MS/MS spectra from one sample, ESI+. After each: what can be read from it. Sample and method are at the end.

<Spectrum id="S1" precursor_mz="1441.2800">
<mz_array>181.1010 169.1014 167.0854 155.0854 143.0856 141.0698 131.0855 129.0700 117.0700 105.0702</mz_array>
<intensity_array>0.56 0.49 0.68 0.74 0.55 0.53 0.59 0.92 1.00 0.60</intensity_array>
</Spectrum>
By mass alone: 169.1014 C13H13+, 155.0854 C12H11+, 143.0856 C11H11+, 141.0698 C11H9+, 131.0855 C10H11+, 129.0700 C10H9+, 117.0700 C9H9+, 105.0702 C8H9+. No confident formula. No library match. RT = 460 s

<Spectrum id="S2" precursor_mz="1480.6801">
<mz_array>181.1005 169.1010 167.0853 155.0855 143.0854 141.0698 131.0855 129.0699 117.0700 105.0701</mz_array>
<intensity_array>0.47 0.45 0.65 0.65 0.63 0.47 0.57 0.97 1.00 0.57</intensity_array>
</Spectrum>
By mass alone: 169.1010 C13H13+, 155.0855 C12H11+, 143.0854 C11H11+, 141.0698 C11H9+, 131.0855 C10H11+, 129.0699 C10H9+, 117.0700 C9H9+, 105.0701 C8H9+. No confident formula. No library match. RT = 460 s

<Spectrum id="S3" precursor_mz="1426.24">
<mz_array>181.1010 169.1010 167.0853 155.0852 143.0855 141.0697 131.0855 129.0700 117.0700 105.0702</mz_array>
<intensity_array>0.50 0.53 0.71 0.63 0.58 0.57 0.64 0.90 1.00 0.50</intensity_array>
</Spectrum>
By mass alone: 169.1010 C13H13+, 155.0852 C12H11+, 143.0855 C11H11+, 141.0697 C11H9+, 131.0855 C10H11+, 129.0700 C10H9+, 117.0700 C9H9+, 105.0702 C8H9+. No confident formula. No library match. RT = 460 s

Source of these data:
Listed for the study as a whole: Homo sapiens, Felis catus
Acquired on: qExactive
Study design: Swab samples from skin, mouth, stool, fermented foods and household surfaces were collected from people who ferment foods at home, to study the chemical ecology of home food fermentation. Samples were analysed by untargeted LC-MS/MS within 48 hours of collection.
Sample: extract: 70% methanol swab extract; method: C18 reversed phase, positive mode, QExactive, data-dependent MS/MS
Title: Fermentation Festival Samples GNPS
Keywords: Fermentation
